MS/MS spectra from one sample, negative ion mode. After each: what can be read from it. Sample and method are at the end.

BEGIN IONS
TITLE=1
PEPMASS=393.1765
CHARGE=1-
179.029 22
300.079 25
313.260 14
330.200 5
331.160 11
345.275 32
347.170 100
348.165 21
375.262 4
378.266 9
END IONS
Ion formula probably C17H29O10-. Much of the strong signal is not assigned to this ion. It comes off at 1976 s. Collision energy 35.

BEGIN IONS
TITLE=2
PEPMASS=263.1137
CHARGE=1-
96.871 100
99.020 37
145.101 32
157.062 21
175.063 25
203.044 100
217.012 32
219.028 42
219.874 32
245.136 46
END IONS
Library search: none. No formula scored well. It comes off at 1984 s. Collision energy 35.

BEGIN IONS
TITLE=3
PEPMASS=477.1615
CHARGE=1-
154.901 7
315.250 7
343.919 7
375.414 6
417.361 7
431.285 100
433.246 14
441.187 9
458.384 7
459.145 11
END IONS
Ion formula probably C20H29O13-. Much of the strong signal is not assigned to this ion. It comes off at 1990 s. Collision energy 35.

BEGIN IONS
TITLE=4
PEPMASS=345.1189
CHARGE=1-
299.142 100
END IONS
Composition C15H21O9-; not identified further. This scan alone may not settle the call. Much of the strong signal is not assigned to this ion. It comes off at 1994 s. Collision energy 35.

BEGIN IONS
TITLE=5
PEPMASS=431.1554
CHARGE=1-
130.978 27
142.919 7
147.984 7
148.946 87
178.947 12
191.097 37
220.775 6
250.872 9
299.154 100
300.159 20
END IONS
Composition C19H27O11-; not identified further. This scan alone may not settle the call. Much of the strong signal is not assigned to this ion. It comes off at 1998 s. Collision energy 35.

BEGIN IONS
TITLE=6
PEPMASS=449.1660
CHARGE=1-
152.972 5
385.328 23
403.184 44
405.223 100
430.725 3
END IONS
Ion formula probably C19H29O12-. This scan alone may not settle the call. Much of the strong signal is not assigned to this ion. It comes off at 2006 s. Collision energy 35.

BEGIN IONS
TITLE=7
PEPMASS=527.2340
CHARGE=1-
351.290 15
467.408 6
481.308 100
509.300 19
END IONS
Ion formula probably C22H39O14-. This scan alone may not settle the call. Much of the strong signal is not assigned to this ion. It comes off at 2016 s. Collision energy 35.

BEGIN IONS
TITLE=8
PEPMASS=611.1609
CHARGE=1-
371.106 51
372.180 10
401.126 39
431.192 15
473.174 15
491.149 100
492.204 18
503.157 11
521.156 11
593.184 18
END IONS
Composition C27H31O16-; not identified further. This scan alone may not settle the call. Much of the strong signal is not assigned to this ion. It comes off at 2030 s. Collision energy 35.

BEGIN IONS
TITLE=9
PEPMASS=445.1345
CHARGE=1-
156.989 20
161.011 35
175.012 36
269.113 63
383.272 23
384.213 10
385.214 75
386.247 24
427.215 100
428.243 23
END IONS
Composition C19H25O12-; not identified further. This scan alone may not settle the call. Much of the strong signal is not assigned to this ion. It comes off at 2034 s. Collision energy 35.

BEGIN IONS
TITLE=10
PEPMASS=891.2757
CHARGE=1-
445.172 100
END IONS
Ion formula probably C38H51O24-. This scan alone may not settle the call. It comes off at 2037 s. Collision energy 35.
Annotated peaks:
  m/z 445.172 C20H29O11-

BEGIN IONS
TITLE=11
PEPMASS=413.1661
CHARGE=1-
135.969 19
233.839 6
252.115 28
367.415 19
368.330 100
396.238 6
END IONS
Ion formula probably C16H29O12-. Another ion of the same compound would help confirm this. Much of the strong signal is not assigned to this ion. It comes off at 2041 s. Collision energy 35.

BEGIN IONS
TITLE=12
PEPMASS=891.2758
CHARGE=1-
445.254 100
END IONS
Ion formula probably C38H51O24-. This scan alone may not settle the call. It comes off at 2041 s. Collision energy 35.
Annotated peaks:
  m/z 445.254 C33H33O-

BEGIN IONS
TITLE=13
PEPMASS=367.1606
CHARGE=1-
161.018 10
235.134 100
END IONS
Composition C15H27O10-; not identified further. This scan alone may not settle the call. It comes off at 2045 s. Collision energy 35.
Structure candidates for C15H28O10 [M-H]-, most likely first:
  2-Butanol O-[b-Apiofuranosyl-(1->6)-b-glucopyranoside], CCC(C)OC1OC(COC2OCC(O)(CO)C2O)C(O)C(O)C1O 7%
  CC(C)COC1OC(COC2OCC(O)(CO)C2O)C(O)C(O)C1O 7%
  none of these 86%
Annotated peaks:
  m/z 235.134 C14H19O3-

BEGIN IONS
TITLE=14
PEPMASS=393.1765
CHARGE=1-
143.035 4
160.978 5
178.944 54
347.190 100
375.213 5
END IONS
Composition C17H29O10-; not identified further. This scan alone may not settle the call. Much of the strong signal is not assigned to this ion. It comes off at 2065 s. Collision energy 35.

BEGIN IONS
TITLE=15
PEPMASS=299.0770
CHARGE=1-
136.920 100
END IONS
Ion formula probably C13H15O8-. Possibly formed in the source. Much of the strong signal is not assigned to this ion. It comes off at 2071 s. Collision energy 35.

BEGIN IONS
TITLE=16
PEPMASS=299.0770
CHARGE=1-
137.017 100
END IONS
Ion formula probably C13H15O8-. Possibly formed in the source. Much of the strong signal is not assigned to this ion. It comes off at 2075 s. Collision energy 35.

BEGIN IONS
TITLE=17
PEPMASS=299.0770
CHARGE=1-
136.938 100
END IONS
Composition C13H15O8-; not identified further. This scan alone may not settle the call. Much of the strong signal is not assigned to this ion. It comes off at 2078 s. Collision energy 35.

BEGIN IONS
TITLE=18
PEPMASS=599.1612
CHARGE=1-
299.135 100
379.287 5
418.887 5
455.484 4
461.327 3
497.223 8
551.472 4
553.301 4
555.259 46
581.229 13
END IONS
Ion formula probably C26H31O16-. It comes off at 2078 s. Collision energy 35.
Annotated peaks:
  m/z 299.135 C11H23O9-

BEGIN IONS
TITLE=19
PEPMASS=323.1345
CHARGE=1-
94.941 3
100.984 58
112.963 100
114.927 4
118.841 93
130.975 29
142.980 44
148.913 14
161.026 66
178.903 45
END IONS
Composition C13H23O9-; not identified further. This scan alone may not settle the call. Much of the strong signal is not assigned to this ion. It comes off at 2082 s. Collision energy 35.

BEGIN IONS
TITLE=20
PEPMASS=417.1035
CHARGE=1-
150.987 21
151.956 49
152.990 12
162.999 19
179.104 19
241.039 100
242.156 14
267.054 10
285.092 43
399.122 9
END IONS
Composition C17H21O12-; not identified further. This scan alone may not settle the call. Much of the strong signal is not assigned to this ion. It comes off at 2090 s. Collision energy 35.

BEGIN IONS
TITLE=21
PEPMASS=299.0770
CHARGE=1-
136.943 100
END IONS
Composition C13H15O8-; not identified further. This scan alone may not settle the call. Much of the strong signal is not assigned to this ion. It comes off at 2099 s. Collision energy 35.

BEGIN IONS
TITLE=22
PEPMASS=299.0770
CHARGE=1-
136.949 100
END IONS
Composition C13H15O8-; not identified further. This scan alone may not settle the call. Much of the strong signal is not assigned to this ion. It comes off at 2101 s. Collision energy 35.

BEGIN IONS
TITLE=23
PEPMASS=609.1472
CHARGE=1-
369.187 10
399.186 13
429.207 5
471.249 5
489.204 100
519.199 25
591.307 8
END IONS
Composition C27H29O16-; not identified further. This scan alone may not settle the call. Much of the strong signal is not assigned to this ion. It comes off at 2102 s. Collision energy 35.

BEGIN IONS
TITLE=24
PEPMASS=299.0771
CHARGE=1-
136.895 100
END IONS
Composition C13H15O8-; not identified further. This scan alone may not settle the call. Much of the strong signal is not assigned to this ion. It comes off at 2106 s. Collision energy 35.

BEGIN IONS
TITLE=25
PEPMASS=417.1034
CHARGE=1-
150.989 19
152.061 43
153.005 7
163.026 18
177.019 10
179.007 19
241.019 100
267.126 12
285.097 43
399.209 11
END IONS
Composition C17H21O12-; not identified further. This scan alone may not settle the call. It comes off at 2114 s. Collision energy 35.

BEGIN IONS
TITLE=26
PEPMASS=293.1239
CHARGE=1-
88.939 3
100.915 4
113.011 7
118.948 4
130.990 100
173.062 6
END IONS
Composition C12H21O8-; not identified further. This scan alone may not settle the call. Much of the strong signal is not assigned to this ion. It comes off at 2127 s. Collision energy 35.

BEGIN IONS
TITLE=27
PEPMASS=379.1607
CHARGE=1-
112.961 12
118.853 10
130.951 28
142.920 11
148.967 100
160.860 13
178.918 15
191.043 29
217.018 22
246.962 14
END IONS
Ion formula probably C16H27O10-. Another ion of the same compound would help confirm this. Much of the strong signal is not assigned to this ion. It comes off at 2135 s. Collision energy 35.

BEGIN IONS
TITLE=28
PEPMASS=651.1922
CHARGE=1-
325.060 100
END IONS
Ion formula probably C30H35O16-. This scan alone may not settle the call. It comes off at 2152 s. Collision energy 35.

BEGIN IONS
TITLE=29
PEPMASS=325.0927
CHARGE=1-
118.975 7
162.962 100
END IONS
Ion formula probably C15H17O8-. Another ion of the same compound would help confirm this. Much of the strong signal is not assigned to this ion. It comes off at 2152 s. Collision energy 35.

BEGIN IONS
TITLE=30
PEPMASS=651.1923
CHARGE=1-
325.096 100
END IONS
Ion formula probably C30H35O16-. This scan alone may not settle the call. It comes off at 2161 s. Collision energy 35.

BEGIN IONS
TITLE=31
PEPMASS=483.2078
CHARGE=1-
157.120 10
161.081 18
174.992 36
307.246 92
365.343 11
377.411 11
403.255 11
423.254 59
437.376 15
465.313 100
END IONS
Composition C20H35O13-; not identified further. This scan alone may not settle the call. Much of the strong signal is not assigned to this ion. It comes off at 2177 s. Collision energy 35.

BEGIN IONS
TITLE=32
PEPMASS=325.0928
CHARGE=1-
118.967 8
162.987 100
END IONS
Ion formula probably C15H17O8-. Another ion of the same compound would help confirm this. It comes off at 2181 s. Collision energy 35.

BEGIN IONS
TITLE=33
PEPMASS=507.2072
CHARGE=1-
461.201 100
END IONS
Ion formula probably C22H35O13-. It comes off at 2189 s. Collision energy 35.
Annotated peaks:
  m/z 461.201 C21H33O11- loss of CH2O2

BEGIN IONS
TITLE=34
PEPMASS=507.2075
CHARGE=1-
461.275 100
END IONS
Composition C22H35O13-; not identified further. This scan alone may not settle the call. Much of the strong signal is not assigned to this ion. It comes off at 2192 s. Collision energy 35.

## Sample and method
Listed for the study as a whole: Petroselinum crispum, blank sample
Mass spectrometer: LTQ-FT (Thermo Fisher Scientific)
Run details: cultivar: Paramount; tissue: shoot; treatment: cultivation shelf grown; organism: Petroselinum crispum
Dataset: LC-MS analysis of parsley
